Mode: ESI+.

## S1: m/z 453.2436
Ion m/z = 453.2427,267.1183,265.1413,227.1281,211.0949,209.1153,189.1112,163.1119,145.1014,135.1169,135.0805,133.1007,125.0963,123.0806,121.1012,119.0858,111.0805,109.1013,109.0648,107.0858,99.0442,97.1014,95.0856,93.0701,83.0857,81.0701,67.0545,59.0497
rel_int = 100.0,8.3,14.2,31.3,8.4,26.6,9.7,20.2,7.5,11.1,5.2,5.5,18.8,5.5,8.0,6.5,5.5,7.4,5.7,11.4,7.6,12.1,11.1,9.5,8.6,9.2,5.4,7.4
Possibly a dimer of the ion at 227.1281. Small ions: 145.1014 C11H13+, 135.1169 C10H15+, 133.1007 C10H13+, 121.1012 C9H13+, 119.0858 C9H11+, 109.1013 C8H13+, 107.0858 C8H11+, 97.1014 C7H13+, 95.0856 C7H11+, 93.0701 C7H9+, 83.0857 C6H11+, 81.0701 C6H9+, 67.0545 C5H7+, 59.0497 C3H7O+. Formula: undetermined. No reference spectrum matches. It comes off at 3.3 min.

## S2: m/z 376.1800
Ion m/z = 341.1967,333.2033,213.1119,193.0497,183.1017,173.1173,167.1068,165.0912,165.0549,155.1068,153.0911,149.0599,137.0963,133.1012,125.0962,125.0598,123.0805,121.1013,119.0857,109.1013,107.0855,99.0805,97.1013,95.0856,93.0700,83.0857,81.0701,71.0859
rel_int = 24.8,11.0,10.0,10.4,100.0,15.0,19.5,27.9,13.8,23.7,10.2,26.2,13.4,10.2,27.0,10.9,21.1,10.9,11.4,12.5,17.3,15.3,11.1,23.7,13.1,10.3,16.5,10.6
Small ions: 133.1012 C10H13+, 121.1013 C9H13+, 119.0857 C9H11+, 109.1013 C8H13+, 107.0855 C8H11+, 97.1013 C7H13+, 95.0856 C7H11+, 93.0700 C7H9+, 83.0857 C6H11+, 81.0701 C6H9+, 71.0859 C5H11+. Formula candidates: C17H30NO6S+ (score 0.20, explains 91%). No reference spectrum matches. It comes off at 3.3 min.

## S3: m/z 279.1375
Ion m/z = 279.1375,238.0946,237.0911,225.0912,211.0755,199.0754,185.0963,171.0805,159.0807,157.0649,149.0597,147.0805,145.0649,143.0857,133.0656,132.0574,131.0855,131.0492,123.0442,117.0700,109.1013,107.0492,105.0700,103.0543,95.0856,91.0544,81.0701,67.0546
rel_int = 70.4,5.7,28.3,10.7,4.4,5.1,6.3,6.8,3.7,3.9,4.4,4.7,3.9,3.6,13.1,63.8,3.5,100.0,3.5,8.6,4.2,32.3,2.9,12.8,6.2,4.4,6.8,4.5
ion = C19H19O2+ (precursor),-,C16H13O2+,C15H13O2+,C14H11O2+,C13H11O2+,C13H13O+,C12H11O+,-,-,C9H9O2+,C10H11O+,-,-,C9H9O+,C9H8O+•,-,C9H7O+,-,C9H9+,C8H13+,C7H7O+,-,C8H7+,C7H11+,C7H7+,C6H9+,C5H7+
Ion formula probably C19H19O2+. Confidence 0.68. It comes off at 3.3 min.

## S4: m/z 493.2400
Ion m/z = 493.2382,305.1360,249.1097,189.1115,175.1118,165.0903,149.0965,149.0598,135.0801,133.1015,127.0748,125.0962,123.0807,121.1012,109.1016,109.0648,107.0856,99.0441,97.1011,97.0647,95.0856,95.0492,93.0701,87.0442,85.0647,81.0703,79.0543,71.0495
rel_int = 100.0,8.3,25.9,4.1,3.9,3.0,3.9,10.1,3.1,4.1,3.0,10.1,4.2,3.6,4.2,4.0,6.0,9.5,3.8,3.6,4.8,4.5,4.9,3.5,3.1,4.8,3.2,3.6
ion = C24H38NaO9+ (precursor),C15H22NaO5+,C12H18NaO4+,C9H17O4+,C12H15O+,C10H13O2+,C10H13O+,C9H9O2+,C9H11O+,C10H13+,C7H11O2+,C8H13O+,C8H11O+,C9H13+,C8H13+,C7H9O+,C8H11+,C5H7O2+,C7H13+,C6H9O+,C7H11+,C6H7O+,C7H9+,C4H7O2+,C5H9O+,C6H9+,C6H7+,C4H7O+
C24H38NaO9+; most likely C24H38O9 as [M+Na]+. No structure assigned. Confidence 0.82. It comes off at 3.3 min.

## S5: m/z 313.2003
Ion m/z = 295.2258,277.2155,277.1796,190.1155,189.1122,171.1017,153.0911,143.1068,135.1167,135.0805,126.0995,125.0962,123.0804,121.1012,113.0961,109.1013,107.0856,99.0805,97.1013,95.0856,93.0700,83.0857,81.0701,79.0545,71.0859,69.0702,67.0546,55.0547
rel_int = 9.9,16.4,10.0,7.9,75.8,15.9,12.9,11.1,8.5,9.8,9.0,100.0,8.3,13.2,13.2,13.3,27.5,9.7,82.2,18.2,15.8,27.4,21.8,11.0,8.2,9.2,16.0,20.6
ion = -,-,C17H25O3+,-,C9H17O4+,C9H15O3+,C9H13O2+,C8H15O2+,C10H15+,C9H11O+,-,C8H13O+,C8H11O+,C9H13+,C7H13O+,C8H13+,C8H11+,C6H11O+,C7H13+,C7H11+,C7H9+,C6H11+,C6H9+,C6H7+,C5H11+,C5H9+,C5H7+,C4H7+
Ion formula probably C17H29O5+. Confidence 0.88. It comes off at 3.3 min.

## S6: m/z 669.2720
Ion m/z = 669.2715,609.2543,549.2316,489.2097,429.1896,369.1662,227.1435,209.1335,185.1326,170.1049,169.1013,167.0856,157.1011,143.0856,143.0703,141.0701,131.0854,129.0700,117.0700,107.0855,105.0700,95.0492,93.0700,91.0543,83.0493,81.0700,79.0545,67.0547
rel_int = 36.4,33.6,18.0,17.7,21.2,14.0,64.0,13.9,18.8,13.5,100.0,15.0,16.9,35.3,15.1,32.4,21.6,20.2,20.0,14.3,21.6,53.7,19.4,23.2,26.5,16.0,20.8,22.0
ion = C30H46NaO15+ (precursor),-,-,C24H34NaO9+,C22H30NaO7+,C20H26NaO5+,C16H19O+,C16H17+,C14H17+,-,C13H13+,C13H11+,C12H13+,C11H11+,C7H11O3+,C11H9+,C10H11+,C10H9+,C9H9+,C8H11+,C8H9+,C6H7O+,C7H9+,C7H7+,C5H7O+,C6H9+,C6H7+,C5H7+
C30H46NaO15+; most likely C30H46O15 as [M+Na]+. No structure assigned. This ion alone may not settle the call. Confidence 0.86. It comes off at 3.3 min.

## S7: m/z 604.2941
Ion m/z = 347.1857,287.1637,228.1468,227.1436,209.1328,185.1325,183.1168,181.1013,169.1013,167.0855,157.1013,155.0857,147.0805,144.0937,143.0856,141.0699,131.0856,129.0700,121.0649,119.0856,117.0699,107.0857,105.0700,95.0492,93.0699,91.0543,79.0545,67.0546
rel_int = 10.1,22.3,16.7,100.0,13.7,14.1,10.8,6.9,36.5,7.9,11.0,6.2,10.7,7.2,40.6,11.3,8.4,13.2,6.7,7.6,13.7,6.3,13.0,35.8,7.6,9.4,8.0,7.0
ion = C20H27O5+,C18H23O3+,-,C16H19O+,C16H17+,C14H17+,C14H15+,C14H13+,C13H13+,C13H11+,C12H13+,C12H11+,C10H11O+,-,C11H11+,C11H9+,C10H11+,C10H9+,C8H9O+,C9H11+,C9H9+,C8H11+,C8H9+,C6H7O+,C7H9+,C7H7+,C6H7+,C5H7+
C28H46NO13+; most likely C28H42O13 as [M+NH4]+. No structure assigned. A better scan would help confirm this. Confidence 0.87. It comes off at 3.3 min.

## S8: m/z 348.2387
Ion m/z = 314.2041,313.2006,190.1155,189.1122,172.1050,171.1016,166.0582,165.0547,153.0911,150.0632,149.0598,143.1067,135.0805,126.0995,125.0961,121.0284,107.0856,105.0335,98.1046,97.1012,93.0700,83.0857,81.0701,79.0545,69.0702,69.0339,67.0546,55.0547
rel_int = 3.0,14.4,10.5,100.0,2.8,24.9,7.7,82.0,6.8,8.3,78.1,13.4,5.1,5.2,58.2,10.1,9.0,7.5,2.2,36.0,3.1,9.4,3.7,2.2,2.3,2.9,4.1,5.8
ion = -,C17H29O5+,-,C9H17O4+,-,C9H15O3+,-,C9H9O3+,C9H13O2+,-,C9H9O2+,C8H15O2+,C9H11O+,-,C8H13O+,C7H5O2+,C8H11+,C7H5O+,-,C7H13+,-,C6H11+,-,-,-,-,C5H7+,C4H7+
C17H34NO6+; most likely C17H30O6 as [M+NH4]+. No structure assigned. Confidence 0.87. It comes off at 3.3 min.

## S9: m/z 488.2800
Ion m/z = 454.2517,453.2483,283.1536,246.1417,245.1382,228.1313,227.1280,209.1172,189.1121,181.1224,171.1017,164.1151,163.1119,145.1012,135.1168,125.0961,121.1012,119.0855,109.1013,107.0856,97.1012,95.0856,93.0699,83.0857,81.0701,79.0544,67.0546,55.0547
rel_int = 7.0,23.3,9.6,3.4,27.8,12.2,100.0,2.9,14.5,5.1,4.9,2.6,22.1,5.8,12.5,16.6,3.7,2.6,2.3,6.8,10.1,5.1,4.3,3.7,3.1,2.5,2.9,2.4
Small ions: 145.1012 C11H13+, 135.1168 C10H15+, 107.0856 C8H11+, 97.1012 C7H13+, 95.0856 C7H11+. Formula: undetermined. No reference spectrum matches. It comes off at 3.3 min.

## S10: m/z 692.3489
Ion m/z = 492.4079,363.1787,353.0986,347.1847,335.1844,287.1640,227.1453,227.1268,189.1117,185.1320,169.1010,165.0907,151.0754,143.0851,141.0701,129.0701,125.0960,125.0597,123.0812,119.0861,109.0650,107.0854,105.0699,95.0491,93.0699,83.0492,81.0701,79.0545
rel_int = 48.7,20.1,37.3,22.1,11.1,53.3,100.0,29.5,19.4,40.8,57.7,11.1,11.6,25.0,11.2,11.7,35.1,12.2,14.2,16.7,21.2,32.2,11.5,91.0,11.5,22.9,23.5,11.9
Small ions: 169.1010 C13H13+, 143.0851 C11H11+, 141.0701 C11H9+, 129.0701 C10H9+, 123.0812 C8H11O+, 119.0861 C9H11+, 107.0854 C8H11+, 105.0699 C8H9+, 93.0699 C7H9+, 81.0701 C6H9+, 79.0545 C6H7+. Formula: undetermined. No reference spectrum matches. It comes off at 3.4 min.

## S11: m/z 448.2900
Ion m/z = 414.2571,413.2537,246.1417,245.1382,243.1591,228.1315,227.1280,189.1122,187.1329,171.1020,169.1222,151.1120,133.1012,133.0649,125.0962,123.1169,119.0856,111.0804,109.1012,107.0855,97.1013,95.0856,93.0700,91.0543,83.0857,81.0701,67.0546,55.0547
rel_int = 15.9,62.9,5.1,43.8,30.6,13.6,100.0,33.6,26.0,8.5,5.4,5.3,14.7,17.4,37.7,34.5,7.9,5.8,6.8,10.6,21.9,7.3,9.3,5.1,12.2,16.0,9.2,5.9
ion = -,C22H37O7+,-,C12H21O5+,C13H23O4+,-,C12H19O4+,C9H17O4+,C10H19O3+,C9H15O3+,C10H17O2+,C10H15O+,C10H13+,C9H9O+,C8H13O+,C9H15+,C9H11+,C7H11O+,C8H13+,C8H11+,C7H13+,C7H11+,C7H9+,C7H7+,C6H11+,C6H9+,C5H7+,C4H7+
Ion formula probably C22H42NO8+. It comes off at 3.4 min.

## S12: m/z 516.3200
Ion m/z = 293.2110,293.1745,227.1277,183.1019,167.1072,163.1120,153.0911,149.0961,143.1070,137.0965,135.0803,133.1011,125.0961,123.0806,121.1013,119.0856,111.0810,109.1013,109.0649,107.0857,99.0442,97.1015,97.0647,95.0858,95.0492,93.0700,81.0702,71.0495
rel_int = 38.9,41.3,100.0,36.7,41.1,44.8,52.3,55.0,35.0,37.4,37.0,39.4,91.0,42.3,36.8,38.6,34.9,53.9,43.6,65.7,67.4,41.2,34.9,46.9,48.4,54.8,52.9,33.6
ion = C18H29O3+,C17H25O4+,C12H19O4+,C10H15O3+,C10H15O2+,C11H15O+,C9H13O2+,C10H13O+,C8H15O2+,C9H13O+,C9H11O+,C10H13+,C8H13O+,C8H11O+,C9H13+,C9H11+,C7H11O+,C8H13+,C7H9O+,C8H11+,C5H7O2+,C7H13+,C6H9O+,C7H11+,C6H7O+,C7H9+,C6H9+,C4H7O+
Ion formula probably C26H46NO9+. Confidence 0.51. It comes off at 3.4 min.
Structure candidates for C26H42O9 [M+NH4]+, most likely first: 0.43 Pseudomonic acid D, CC(=CC(=O)OCCCCC=CCCC(=O)O)CC1OCC(CC2OC2C(C)C(C)O)C(O)C1O | 0.57 none of these

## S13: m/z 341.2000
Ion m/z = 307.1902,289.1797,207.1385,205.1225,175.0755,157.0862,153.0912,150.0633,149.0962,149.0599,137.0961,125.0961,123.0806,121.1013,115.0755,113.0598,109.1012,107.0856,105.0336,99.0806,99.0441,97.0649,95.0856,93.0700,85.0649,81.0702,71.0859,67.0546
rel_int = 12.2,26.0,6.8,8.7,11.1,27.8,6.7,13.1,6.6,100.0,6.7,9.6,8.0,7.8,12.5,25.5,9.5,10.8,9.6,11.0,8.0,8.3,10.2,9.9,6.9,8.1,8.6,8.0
Small ions: 121.1013 C9H13+, 109.1012 C8H13+, 107.0856 C8H11+, 95.0856 C7H11+, 93.0700 C7H9+, 81.0702 C6H9+, 71.0859 C5H11+, 67.0546 C5H7+. Formula: undetermined. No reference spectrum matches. It comes off at 3.4 min.

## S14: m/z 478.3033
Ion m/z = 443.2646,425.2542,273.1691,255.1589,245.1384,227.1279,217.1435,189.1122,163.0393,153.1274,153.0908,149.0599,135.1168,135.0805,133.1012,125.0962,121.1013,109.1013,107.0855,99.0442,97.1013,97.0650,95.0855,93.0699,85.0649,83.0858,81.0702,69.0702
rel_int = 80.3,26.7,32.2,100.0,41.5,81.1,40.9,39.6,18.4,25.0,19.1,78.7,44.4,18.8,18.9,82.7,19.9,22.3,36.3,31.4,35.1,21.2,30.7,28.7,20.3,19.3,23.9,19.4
ion = C23H39O8+,C23H37O7+,C14H25O5+,C14H23O4+,C12H21O5+,C12H19O4+,C11H21O4+,C9H17O4+,C9H7O3+,C10H17O+,C9H13O2+,C9H9O2+,C10H15+,C9H11O+,C10H13+,C8H13O+,C9H13+,C8H13+,C8H11+,C5H7O2+,C7H13+,C6H9O+,C7H11+,C7H9+,C5H9O+,C6H11+,C6H9+,C5H9+
Ion formula probably C23H44NO9+. It comes off at 3.4 min.

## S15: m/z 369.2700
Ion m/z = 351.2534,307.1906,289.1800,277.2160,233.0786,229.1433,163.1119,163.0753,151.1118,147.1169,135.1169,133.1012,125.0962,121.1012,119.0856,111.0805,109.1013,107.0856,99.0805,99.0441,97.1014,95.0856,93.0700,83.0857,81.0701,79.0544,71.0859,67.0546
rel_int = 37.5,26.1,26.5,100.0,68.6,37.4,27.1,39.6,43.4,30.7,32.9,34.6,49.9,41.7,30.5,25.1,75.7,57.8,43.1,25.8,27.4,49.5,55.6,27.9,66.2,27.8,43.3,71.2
Small ions: 147.1169 C11H15+, 135.1169 C10H15+, 133.1012 C10H13+, 121.1012 C9H13+, 119.0856 C9H11+, 109.1013 C8H13+, 107.0856 C8H11+, 97.1014 C7H13+, 95.0856 C7H11+, 93.0700 C7H9+, 83.0857 C6H11+, 81.0701 C6H9+, 79.0544 C6H7+, 71.0859 C5H11+, 67.0546 C5H7+. Formula: undetermined. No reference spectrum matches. It comes off at 3.4 min.

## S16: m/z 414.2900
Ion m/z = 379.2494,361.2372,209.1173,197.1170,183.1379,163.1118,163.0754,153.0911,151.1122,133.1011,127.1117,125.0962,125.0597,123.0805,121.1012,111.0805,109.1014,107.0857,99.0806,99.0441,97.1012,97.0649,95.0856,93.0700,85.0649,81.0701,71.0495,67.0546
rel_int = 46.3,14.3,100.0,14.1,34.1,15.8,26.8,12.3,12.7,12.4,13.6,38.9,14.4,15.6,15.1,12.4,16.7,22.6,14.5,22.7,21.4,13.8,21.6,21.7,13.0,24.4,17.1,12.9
Small ions: 151.1122 C10H15O+, 133.1011 C10H13+, 121.1012 C9H13+, 109.1014 C8H13+, 107.0857 C8H11+, 97.1012 C7H13+, 95.0856 C7H11+, 93.0700 C7H9+, 81.0701 C6H9+, 71.0495 C4H7O+, 67.0546 C5H7+. Formula: undetermined. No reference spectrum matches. It comes off at 3.4 min.

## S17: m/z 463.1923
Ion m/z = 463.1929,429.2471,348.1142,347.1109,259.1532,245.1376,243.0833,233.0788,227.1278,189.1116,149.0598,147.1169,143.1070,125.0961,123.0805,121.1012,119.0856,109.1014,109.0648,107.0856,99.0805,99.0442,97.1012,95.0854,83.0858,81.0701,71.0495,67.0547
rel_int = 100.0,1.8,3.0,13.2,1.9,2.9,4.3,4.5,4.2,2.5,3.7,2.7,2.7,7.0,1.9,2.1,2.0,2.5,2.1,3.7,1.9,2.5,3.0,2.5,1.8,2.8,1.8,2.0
ion = C22H32NaO9+ (precursor),-,-,C16H20NaO7+,-,-,C9H16NaO6+,C11H14NaO4+,C12H19O4+,C9H17O4+,C9H9O2+,C11H15+,C8H15O2+,C8H13O+,C8H11O+,C9H13+,C9H11+,C8H13+,C7H9O+,C8H11+,C6H11O+,C5H7O2+,C7H13+,C7H11+,C6H11+,C6H9+,C4H7O+,C5H7+
Ion formula probably C22H32NaO9+. A better scan would help confirm this. Confidence 0.86. It comes off at 3.4 min.

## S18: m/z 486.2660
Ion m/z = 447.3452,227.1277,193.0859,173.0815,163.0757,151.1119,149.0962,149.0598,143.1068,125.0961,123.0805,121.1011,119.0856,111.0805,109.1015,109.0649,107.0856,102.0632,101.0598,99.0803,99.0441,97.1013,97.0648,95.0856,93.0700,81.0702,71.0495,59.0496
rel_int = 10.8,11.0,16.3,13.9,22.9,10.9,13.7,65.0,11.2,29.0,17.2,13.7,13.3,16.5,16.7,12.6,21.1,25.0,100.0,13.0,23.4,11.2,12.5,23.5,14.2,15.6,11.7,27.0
Small ions: 121.1011 C9H13+, 119.0856 C9H11+, 109.1015 C8H13+, 107.0856 C8H11+, 97.1013 C7H13+, 95.0856 C7H11+, 93.0700 C7H9+, 81.0702 C6H9+, 71.0495 C4H7O+, 59.0496 C3H7O+. Formula candidates: C31H36NO4+ (score 0.09, explains 95%). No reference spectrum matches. It comes off at 3.4 min.

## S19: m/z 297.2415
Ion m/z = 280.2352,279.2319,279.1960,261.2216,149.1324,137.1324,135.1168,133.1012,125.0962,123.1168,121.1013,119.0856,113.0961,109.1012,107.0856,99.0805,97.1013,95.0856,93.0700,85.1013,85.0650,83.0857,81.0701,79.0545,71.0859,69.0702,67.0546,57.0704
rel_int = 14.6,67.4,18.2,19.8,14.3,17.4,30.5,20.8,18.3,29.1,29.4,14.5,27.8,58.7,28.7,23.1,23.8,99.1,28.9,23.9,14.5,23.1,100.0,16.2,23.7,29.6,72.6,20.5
ion = -,C18H31O2+,-,C18H29O+,C11H17+,C10H17+,C10H15+,C10H13+,C8H13O+,C9H15+,C9H13+,C9H11+,C7H13O+,C8H13+,C8H11+,C6H11O+,C7H13+,C7H11+,C7H9+,C6H13+,C5H9O+,C6H11+,C6H9+,C6H7+,C5H11+,C5H9+,C5H7+,C4H9+
Composition C18H33O3+; not identified further. A better scan would help confirm this. Confidence 0.95. It comes off at 3.4 min.

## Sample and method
Organism: Homo sapiens
MS platform: Q Exactive
Extract: ethanol-water (9:1)
Material: arm skin swab
Time: day 2
Method: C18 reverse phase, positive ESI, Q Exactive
Keywords: SEED, untargeted metabolomics, fecal
